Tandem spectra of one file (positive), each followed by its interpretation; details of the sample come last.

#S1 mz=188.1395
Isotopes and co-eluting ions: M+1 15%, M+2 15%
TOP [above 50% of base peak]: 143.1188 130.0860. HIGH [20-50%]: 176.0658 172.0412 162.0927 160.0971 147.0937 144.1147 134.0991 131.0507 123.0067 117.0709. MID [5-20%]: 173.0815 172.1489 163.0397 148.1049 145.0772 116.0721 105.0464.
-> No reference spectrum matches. Formula: undetermined. Mass differences fit CH3NO to 143.1188. Small ions: 130.0860 C6H12NO2+. Retention time: 596 s. Collision energy 15.

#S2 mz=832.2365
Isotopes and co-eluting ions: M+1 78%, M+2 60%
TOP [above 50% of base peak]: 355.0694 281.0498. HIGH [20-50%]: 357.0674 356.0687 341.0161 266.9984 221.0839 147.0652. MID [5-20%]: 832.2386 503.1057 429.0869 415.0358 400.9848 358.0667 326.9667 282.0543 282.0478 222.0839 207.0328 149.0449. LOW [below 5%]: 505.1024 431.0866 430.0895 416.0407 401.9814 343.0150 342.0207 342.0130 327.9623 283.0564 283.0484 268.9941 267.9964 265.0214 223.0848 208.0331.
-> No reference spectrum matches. Formula: undetermined. Small ions: 149.0449 C5H9O5+, 147.0652 C6H11O4+. Retention time: 597 s. Collision energy 15.

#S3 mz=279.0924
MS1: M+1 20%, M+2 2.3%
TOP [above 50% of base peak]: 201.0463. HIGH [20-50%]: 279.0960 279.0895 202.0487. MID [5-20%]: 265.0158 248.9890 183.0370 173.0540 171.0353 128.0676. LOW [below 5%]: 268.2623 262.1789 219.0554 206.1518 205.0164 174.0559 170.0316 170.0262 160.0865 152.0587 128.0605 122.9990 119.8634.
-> [M+H]+ of C18H15OP; best candidate, uncertain: Triphenylphosphine oxide, O=P(c1ccccc1)(c1ccccc1)c1ccccc1. Likely class: Benzene and substituted derivatives. A better scan would help confirm this. Retention time: 598 s. Collision energy 15.
Annotated peaks: 201.0463 C12H10OP+ loss of C6H6; 279.0960 precursor
Structure candidates for C18H15OP [M+H]+, most likely first: 54% Triphenylphosphine oxide, O=P(c1ccccc1)(c1ccccc1)c1ccccc1; 46% not listed

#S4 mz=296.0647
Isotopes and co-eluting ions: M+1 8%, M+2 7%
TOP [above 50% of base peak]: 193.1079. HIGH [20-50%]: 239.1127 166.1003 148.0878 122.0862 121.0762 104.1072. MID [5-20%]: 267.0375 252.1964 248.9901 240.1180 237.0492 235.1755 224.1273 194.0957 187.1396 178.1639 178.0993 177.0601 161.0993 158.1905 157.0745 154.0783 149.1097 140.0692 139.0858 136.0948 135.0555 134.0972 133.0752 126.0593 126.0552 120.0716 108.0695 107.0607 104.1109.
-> Tentative composition C8H20KNO6P+. Another ion of the same compound would help confirm this. Retention time: 598 s. Collision energy 15.

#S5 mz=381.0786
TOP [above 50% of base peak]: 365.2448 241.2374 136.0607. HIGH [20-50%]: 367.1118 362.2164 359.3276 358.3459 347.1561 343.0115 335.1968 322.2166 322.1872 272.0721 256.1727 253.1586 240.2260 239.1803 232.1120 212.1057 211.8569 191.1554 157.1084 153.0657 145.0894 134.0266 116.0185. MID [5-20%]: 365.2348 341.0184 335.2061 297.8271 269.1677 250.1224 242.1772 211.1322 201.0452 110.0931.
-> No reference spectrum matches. Formula: undetermined. Small ions: 157.1084 C6H13N4O+, 153.0657 C7H9N2O2+. The spectrum may be mixed. Retention time: 601 s. Collision energy 15.

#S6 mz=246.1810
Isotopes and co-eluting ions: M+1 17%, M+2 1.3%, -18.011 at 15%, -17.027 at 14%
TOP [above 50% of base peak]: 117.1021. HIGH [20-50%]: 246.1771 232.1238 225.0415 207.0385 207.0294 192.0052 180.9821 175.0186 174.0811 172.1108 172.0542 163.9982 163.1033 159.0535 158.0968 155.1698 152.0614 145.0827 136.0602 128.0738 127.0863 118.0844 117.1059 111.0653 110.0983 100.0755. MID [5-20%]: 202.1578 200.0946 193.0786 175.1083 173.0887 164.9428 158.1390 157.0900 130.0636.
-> Tentative composition C11H24N3O3+. Another ion of the same compound would help confirm this. Some main peaks are unassigned, so the spectrum may be mixed. Retention time: 602 s. Collision energy 15.

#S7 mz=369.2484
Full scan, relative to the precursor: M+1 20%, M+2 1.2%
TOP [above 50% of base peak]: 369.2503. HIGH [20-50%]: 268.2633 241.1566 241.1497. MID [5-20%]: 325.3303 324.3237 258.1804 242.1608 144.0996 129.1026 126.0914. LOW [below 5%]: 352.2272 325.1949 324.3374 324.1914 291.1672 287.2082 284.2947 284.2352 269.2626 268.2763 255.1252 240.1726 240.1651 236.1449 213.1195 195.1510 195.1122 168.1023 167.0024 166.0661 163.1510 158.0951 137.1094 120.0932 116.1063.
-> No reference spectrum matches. Formula: undetermined. Mass differences fit C2H7N to 324.1914. Small ions: 168.1023 C9H14NO2+, 129.1026 C6H13N2O+, 126.0914 C7H12NO+. Retention time: 607 s. Collision energy 15.

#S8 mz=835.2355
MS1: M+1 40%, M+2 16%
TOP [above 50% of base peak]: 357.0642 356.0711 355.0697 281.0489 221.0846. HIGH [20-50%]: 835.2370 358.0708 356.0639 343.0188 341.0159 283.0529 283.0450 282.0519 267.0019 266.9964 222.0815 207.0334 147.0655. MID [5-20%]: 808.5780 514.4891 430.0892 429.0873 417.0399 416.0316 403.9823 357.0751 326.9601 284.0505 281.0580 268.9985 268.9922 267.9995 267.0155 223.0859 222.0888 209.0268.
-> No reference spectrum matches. Formula: undetermined. Small ions: 147.0655 C6H11O4+. Retention time: 610 s. Collision energy 15.

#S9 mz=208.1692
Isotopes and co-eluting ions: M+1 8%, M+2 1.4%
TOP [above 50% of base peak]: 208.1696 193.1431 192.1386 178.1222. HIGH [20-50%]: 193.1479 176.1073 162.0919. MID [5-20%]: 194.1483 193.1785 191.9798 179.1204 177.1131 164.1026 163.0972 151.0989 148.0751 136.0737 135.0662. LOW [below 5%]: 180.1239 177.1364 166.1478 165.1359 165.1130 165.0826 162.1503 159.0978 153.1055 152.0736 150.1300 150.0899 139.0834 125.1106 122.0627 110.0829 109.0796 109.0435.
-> Tentative composition C13H22NO+. Another ion of the same compound would help confirm this. Retention time: 611 s. Collision energy 15.
Annotated peaks: 151.0989 C9H13NO+•; 178.1222 C11H16NO+ loss of C2H6; 192.1386 C12H18NO+ loss of CH4; 208.1696 precursor

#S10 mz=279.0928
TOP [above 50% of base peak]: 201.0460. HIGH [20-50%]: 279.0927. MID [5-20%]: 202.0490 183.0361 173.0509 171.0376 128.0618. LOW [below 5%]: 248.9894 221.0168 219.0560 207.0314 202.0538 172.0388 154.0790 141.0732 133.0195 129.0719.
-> [M+H]+ of C18H15OP; best candidate, uncertain: Triphenylphosphine oxide, O=P(c1ccccc1)(c1ccccc1)c1ccccc1. A better scan would help confirm this. Retention time: 615 s. Collision energy 15.
Annotated peaks: 201.0460 C12H10OP+ loss of C6H6; 279.0927 precursor
Structure candidates for C18H15OP [M+H]+, most likely first: 52% Triphenylphosphine oxide, O=P(c1ccccc1)(c1ccccc1)c1ccccc1; 48% not listed

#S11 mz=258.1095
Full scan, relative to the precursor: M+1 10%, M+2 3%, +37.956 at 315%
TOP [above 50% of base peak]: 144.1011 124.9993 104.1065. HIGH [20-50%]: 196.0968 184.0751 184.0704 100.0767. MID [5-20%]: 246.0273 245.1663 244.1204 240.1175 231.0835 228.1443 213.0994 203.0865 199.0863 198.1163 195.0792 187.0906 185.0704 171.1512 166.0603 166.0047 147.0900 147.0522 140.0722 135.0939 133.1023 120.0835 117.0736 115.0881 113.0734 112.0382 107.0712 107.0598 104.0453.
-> Composition C8H21NO6P+; not identified further. A better scan would help confirm this. Retention time: 619 s. Collision energy 15.
Annotated peaks: 100.0767 C5H10NO+; 104.1065 C5H14NO+; 107.0712 C4H11O3+; 124.9993 C2H6O4P+; 144.1011 C7H14NO2+

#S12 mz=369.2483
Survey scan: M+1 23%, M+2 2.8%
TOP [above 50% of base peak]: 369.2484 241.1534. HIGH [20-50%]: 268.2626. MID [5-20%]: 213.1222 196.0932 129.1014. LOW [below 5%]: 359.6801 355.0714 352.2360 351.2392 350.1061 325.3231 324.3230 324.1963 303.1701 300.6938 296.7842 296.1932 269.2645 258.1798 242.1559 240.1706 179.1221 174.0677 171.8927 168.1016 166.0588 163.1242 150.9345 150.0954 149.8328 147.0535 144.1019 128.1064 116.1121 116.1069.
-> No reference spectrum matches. Formula: undetermined. Small ions: 144.1019 C7H14NO2+, 116.1069 C6H14NO+. Retention time: 621 s. Collision energy 15.

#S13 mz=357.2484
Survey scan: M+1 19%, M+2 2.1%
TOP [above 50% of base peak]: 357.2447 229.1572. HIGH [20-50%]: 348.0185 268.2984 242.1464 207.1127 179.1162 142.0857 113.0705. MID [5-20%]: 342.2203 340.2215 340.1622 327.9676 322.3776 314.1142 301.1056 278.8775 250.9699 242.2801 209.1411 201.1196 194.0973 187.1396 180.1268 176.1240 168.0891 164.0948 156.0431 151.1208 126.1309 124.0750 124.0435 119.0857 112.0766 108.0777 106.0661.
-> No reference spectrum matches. Formula: undetermined. Small ions: 119.0857 C9H11+, 113.0705 C5H9N2O+. Retention time: 622 s. Collision energy 15.

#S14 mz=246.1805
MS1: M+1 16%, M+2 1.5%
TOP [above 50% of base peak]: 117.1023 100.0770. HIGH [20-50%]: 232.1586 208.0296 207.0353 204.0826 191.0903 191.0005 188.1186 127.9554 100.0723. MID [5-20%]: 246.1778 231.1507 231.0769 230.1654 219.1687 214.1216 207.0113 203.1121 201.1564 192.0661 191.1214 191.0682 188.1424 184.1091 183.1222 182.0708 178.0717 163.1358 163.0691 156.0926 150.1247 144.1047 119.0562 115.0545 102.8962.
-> Tentative composition C11H24N3O3+. Another ion of the same compound would help confirm this. Some main peaks are unassigned, so the spectrum may be mixed. Retention time: 624 s. Collision energy 15.

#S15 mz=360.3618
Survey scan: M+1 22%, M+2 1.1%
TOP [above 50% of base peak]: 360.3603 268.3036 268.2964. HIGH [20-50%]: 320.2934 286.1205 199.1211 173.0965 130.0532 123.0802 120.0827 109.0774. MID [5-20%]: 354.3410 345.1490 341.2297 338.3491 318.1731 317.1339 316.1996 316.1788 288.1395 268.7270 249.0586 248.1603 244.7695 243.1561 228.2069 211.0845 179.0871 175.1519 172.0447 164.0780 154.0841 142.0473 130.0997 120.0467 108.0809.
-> Tentative composition C25H46N+. A better scan would help confirm this. Some main peaks are unassigned, so the spectrum may be mixed. Retention time: 625 s. Collision energy 15.

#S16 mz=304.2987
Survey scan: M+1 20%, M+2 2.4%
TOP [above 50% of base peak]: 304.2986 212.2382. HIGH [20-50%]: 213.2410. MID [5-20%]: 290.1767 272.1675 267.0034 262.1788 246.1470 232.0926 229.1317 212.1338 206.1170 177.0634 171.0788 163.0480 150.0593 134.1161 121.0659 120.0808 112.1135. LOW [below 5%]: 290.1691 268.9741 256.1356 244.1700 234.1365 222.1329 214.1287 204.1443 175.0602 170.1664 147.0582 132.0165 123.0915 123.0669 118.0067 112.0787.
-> [M]+ of C21H38N; a weak lead is Benzododecinium, CCCCCCCCCCCC[N+](C)(C)Cc1ccccc1 or something close to it. Likely class: Benzene and substituted derivatives. Retention time: 626 s. Collision energy 15.
Annotated peaks: 120.0808 C8H10N+; 212.2382 C14H30N+ loss of C7H8; 304.2986 precursor
Structure candidates for C21H38N [M]+, most likely first: 32% Benzododecinium, CCCCCCCCCCCC[N+](C)(C)Cc1ccccc1; 68% not listed

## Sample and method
Instrument: Waters SYNAPT G2-S
